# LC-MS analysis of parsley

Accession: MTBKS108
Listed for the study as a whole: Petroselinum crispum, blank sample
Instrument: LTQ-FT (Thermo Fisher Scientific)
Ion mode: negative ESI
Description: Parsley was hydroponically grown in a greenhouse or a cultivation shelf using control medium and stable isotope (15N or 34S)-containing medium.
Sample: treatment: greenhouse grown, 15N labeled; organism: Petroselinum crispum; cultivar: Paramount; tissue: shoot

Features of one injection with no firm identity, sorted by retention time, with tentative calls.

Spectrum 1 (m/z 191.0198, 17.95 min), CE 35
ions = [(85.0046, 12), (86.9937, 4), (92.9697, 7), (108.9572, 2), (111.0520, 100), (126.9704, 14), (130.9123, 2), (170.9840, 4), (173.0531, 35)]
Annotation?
Best ion formula, uncertain: C6H7O7-. A better scan would help confirm this. Much of the strong signal is not assigned to this ion. The spectrum may be mixed.

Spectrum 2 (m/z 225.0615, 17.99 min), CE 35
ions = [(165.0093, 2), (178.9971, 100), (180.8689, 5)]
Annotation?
Best ion formula, uncertain: C7H13O8-. A better scan would help confirm this. Much of the strong signal is not assigned to this ion.

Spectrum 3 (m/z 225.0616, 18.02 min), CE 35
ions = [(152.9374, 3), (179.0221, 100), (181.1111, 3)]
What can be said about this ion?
Best ion formula, uncertain: C7H13O8-. A better scan would help confirm this. Much of the strong signal is not assigned to this ion. The spectrum may be mixed.

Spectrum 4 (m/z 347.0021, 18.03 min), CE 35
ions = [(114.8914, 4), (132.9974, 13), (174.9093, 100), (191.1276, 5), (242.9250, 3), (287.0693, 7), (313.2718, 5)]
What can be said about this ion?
Likely inorganic or metal-containing ion. A better scan would help confirm this. (p = 0.78)

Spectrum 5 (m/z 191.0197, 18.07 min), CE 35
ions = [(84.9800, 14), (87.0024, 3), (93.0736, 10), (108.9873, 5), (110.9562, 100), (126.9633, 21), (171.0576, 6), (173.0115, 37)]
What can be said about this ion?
Best ion formula, uncertain: C6H7O7-. Much of the strong signal is not assigned to this ion. The spectrum may be mixed.

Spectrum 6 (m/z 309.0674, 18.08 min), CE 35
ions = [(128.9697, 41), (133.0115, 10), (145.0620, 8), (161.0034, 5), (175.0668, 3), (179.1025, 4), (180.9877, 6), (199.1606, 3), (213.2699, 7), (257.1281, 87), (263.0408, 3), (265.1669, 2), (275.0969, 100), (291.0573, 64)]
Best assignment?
Losses from the precursor: H2O to 291.0573. No confident formula. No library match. The spectrum may be mixed.

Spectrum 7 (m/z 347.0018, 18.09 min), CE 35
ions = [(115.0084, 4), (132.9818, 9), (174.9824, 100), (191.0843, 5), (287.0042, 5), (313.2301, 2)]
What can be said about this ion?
Likely inorganic or metal-containing ion. A better scan would help confirm this. (p = 0.78)

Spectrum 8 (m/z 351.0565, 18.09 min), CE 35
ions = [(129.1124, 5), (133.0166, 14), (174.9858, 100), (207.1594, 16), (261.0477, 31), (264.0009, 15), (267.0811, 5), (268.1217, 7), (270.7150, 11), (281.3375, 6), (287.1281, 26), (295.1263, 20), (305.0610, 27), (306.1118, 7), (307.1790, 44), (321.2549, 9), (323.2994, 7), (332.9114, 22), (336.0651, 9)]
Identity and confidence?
Best ion formula, uncertain: C12H15O12-. A better scan would help confirm this. Much of the strong signal is not assigned to this ion.

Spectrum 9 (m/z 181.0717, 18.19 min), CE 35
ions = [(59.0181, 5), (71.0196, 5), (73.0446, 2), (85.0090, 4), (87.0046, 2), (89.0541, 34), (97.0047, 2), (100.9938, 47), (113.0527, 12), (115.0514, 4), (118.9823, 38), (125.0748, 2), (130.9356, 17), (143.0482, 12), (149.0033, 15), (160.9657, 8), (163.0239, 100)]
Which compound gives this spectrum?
Best ion formula, uncertain: C6H13O6-. Much of the strong signal is not assigned to this ion.

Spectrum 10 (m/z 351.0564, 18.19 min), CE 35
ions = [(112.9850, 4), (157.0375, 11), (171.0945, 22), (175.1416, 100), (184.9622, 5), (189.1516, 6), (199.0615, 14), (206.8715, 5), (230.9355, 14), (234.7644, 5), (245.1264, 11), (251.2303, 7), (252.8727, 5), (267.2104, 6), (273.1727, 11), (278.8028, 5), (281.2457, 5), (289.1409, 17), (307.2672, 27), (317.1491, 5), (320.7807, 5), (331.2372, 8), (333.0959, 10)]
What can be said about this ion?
Best ion formula, uncertain: C12H15O12-. A better scan would help confirm this. Much of the strong signal is not assigned to this ion.

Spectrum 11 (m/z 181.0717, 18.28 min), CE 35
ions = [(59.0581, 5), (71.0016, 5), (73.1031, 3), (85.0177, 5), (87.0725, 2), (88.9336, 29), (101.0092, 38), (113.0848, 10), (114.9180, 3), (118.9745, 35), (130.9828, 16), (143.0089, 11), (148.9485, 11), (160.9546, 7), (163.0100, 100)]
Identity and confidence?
Best ion formula, uncertain: C6H13O6-. Much of the strong signal is not assigned to this ion.

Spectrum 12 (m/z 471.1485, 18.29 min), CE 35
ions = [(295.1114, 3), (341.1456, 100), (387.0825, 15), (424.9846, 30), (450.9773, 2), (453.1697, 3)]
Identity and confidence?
Candidate ion formulas, none certain: C27H24N2O4P-, score 0.21. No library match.

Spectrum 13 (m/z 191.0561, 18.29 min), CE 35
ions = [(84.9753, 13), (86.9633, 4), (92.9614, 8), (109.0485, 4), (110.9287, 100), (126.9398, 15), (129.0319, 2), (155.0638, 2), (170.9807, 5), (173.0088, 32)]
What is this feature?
Best ion formula, uncertain: C7H11O6-. A better scan would help confirm this. Much of the strong signal is not assigned to this ion. The spectrum may be mixed.

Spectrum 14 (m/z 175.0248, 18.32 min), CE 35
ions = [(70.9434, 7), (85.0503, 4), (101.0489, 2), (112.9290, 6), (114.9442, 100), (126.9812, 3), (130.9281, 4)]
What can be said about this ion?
Best ion formula, uncertain: C6H7O6-. Much of the strong signal is not assigned to this ion.

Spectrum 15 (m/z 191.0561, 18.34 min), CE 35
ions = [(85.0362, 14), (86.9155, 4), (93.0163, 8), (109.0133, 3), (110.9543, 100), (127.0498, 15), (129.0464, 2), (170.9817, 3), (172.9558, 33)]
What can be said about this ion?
Best ion formula, uncertain: C7H11O6-. A better scan would help confirm this. Much of the strong signal is not assigned to this ion. The spectrum may be mixed.
